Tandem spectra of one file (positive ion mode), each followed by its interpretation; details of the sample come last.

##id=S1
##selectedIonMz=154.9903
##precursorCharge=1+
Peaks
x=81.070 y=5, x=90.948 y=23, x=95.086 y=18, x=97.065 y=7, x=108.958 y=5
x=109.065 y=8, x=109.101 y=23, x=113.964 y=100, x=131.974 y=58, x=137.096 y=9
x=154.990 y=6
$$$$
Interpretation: Likely iron adduct ion: FeC4H7N2O+. RT = 8.7 min

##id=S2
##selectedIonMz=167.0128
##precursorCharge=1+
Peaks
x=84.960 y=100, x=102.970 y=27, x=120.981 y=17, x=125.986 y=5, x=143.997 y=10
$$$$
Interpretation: Reads as inorganic or metal-containing ion. RT = 8.7 min

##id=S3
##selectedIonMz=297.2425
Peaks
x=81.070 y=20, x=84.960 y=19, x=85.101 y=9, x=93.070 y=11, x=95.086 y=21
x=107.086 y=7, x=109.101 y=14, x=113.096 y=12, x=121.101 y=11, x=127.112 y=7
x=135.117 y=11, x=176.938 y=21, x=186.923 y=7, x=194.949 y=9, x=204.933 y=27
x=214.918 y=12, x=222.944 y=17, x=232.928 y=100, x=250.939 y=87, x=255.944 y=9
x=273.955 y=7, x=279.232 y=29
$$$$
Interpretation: Composition C18H33O3+; not identified further. Some main peaks are unassigned, so the spectrum may be mixed. RT = 8.9 min

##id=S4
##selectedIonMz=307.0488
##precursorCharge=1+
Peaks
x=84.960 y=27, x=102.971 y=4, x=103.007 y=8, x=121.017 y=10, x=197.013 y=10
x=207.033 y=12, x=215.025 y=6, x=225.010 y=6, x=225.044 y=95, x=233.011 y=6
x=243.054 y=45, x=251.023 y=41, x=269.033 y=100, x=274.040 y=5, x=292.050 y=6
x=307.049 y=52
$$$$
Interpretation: Reads as metal adduct ion. RT = 9.0 min

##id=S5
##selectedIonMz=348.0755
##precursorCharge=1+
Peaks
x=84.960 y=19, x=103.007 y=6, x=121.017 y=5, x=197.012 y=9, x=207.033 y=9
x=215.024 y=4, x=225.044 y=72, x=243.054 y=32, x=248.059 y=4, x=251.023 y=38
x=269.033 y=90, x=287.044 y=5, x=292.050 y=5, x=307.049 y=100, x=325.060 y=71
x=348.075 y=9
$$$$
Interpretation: Reads as metal adduct ion. RT = 9.0 min

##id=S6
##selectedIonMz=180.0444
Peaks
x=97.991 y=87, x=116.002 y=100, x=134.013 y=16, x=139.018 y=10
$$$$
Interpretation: Likely calcium adduct ion: CaC6H10N3O+. RT = 9.0 min

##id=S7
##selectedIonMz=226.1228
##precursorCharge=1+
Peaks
x=84.960 y=13, x=91.054 y=100 [C7H7+], x=143.997 y=5, x=148.076 y=9 [C9H10NO+ loss of C6H6], x=161.970 y=4
x=162.008 y=17, x=181.101 y=10 [C14H13+ loss of CH3NO], x=226.123 y=17 [C15H16NO+ precursor]
$$$$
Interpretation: Best ion formula, uncertain: C15H16NO+. RT = 9.1 min

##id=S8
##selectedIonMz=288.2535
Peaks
x=102.055 y=23 [C4H8NO2+], x=106.086 y=2 [C4H12NO2+], x=116.071 y=53 [C5H10NO2+], x=270.243 y=4 [C16H32NO2+ loss of H2O], x=288.254 y=100 [C16H34NO3+ precursor]
$$$$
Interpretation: Tentatively 2-(dodecylamino)-3-hydroxybutanoic acid, CCCCCCCCCCCCNC(C(=O)O)C(C)O or a related isomer (C16H33NO3, [M+H]+). RT = 9.1 min.
Candidates for C16H33NO3 [M+H]+, with the chance of each: 2-(dodecylamino)-3-hydroxybutanoic acid, CCCCCCCCCCCCNC(C(=O)O)C(C)O 59%; not listed 41%

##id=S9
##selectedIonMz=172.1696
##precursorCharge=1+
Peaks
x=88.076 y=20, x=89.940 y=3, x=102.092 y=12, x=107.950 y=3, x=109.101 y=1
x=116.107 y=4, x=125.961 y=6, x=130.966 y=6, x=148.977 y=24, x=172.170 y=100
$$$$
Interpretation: Likely formula C10H21NO ([M+H]+, ion C10H22NO+). RT = 9.1 min

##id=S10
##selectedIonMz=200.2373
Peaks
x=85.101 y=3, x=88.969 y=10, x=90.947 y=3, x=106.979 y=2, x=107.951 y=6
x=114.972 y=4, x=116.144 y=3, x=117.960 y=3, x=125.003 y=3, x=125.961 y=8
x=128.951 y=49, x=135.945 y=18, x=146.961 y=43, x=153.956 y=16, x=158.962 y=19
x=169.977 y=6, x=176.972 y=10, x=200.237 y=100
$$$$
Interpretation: Best ion formula, uncertain: C13H30N+. The call may need more than this one scan. Some main peaks are unassigned, so the spectrum may be mixed. RT = 9.1 min

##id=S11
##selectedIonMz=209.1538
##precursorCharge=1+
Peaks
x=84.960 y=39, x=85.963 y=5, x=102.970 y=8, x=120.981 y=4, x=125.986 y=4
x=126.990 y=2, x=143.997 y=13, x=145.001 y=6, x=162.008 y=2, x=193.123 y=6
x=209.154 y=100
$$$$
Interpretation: Composition C13H21O2+; not identified further. A better scan would help confirm this. RT = 9.2 min

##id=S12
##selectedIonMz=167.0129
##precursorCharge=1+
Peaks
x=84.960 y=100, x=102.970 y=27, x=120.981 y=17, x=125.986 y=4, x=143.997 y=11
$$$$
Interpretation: Reads as inorganic or metal-containing ion. RT = 9.2 min

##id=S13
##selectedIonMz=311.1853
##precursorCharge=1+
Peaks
x=111.044 y=5 [C6H7O2+], x=153.055 y=8 [C8H9O3+], x=181.050 y=5 [C9H9O4+], x=191.106 y=5 [C12H15O2+], x=209.117 y=100 [C12H17O3+]
x=237.112 y=74 [C13H17O4+ loss of C4H10O], x=255.123 y=11 [C13H19O5+ loss of C4H8], x=293.175 y=6 [C17H25O4+ loss of H2O], x=311.185 y=6 [C17H27O5+ precursor]
$$$$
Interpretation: Likely formula C17H26O5 ([M+H]+, ion C17H27O5+). RT = 9.3 min

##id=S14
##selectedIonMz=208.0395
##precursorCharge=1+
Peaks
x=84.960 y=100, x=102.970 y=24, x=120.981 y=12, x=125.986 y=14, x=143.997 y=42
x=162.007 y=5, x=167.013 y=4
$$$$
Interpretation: Likely calcium adduct ion: CaC7H10N3O2+. RT = 9.4 min

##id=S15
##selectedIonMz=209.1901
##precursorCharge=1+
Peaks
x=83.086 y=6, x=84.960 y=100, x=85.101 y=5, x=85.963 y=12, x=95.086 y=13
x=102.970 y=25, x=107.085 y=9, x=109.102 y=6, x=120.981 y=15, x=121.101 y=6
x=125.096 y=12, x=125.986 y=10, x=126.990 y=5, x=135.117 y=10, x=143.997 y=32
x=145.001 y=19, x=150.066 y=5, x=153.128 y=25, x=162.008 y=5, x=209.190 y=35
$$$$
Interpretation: Composition C14H25O+; not identified further. Some main peaks are unassigned, so the spectrum may be mixed. RT = 9.4 min

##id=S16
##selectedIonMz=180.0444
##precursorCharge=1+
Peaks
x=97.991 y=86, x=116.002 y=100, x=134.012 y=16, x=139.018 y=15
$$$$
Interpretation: Likely calcium adduct ion: CaC6H10N3O+. RT = 9.7 min

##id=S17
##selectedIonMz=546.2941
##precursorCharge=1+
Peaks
x=81.070 y=6 [C6H9+], x=83.086 y=4 [C6H11+], x=85.101 y=9 [C6H13+], x=95.086 y=16 [C7H11+], x=97.101 y=4 [C7H13+]
x=109.101 y=9 [C8H13+], x=111.117 y=5 [C8H15+], x=123.117 y=4 [C9H15+], x=211.206 y=28 [C14H27O+], x=229.217 y=5 [C14H29O2+]
x=285.243 y=100 [C17H33O3+], x=303.253 y=13 [C17H35O4+]
$$$$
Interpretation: Tentatively the lipid SQMG 14:0 (C23H44O11S, [M+NH4]+). RT = 9.7 min

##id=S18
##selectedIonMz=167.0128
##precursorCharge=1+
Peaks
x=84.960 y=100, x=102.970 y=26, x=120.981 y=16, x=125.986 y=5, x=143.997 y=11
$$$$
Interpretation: Reads as inorganic or metal-containing ion. RT = 9.7 min

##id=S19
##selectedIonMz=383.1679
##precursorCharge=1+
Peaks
x=121.062 y=100 [C6H10NaO+], x=123.042 y=62 [C5H8NaO2+], x=135.078 y=35 [C7H12NaO+], x=136.050 y=5, x=137.057 y=69 [C6H10NaO2+]
x=151.073 y=10 [C7H12NaO2+], x=163.073 y=7 [C8H12NaO2+], x=164.081 y=20, x=179.068 y=13 [C8H12NaO3+], x=253.104 y=12 [C11H18NaO5+]
x=383.168 y=11 [C17H28NaO8+ precursor]
$$$$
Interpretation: Best ion formula, uncertain: C17H28NaO8+. A better scan would help confirm this. RT = 9.8 min

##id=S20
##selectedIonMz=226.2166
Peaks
x=83.086 y=5 [C6H11+], x=84.960 y=8, x=91.054 y=12 [C7H7+], x=114.956 y=5, x=116.972 y=5
x=117.980 y=11, x=132.967 y=4, x=143.997 y=4, x=144.138 y=87 [C8H18NO+ loss of C6H10], x=161.970 y=17
x=162.007 y=10, x=226.217 y=100 [C14H28NO+ precursor]
$$$$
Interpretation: Likely formula C14H27NO ([M+H]+, ion C14H28NO+). RT = 9.9 min.
Candidates for C14H27NO [M+H]+, with the chance of each: N-cyclohexyloctanamide, CCCCCCCC(=O)NC1CCCCC1 9%; N-cyclohexyl-N-methylheptanamide, CCCCCCC(=O)N(C)C1CCCCC1 4%; not listed 87%

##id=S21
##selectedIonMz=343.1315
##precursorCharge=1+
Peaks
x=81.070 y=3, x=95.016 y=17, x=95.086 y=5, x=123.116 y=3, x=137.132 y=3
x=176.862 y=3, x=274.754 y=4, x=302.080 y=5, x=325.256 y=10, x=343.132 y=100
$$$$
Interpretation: Small ions: 95.086 C7H11+, 81.070 C6H9+. RT = 9.9 min

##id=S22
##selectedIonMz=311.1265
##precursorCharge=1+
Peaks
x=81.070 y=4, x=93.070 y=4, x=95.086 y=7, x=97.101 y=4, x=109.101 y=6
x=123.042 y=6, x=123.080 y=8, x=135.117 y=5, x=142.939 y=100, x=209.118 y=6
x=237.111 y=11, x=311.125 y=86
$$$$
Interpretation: Small ions: 123.080 C8H11O+, 109.101 C8H13+, 95.086 C7H11+. RT = 9.9 min

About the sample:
Source given for the study: environmental samples
Acquired on: Q Exactive
Study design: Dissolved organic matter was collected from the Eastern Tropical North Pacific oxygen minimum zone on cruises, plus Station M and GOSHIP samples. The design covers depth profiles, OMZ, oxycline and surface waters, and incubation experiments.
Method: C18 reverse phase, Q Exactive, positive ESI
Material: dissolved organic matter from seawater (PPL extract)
Extract: solid phase extraction (PPL), methanol
Study: Lab ETNP 2017 and 2018
Keywords: DOM, marine metabolomes
Accession: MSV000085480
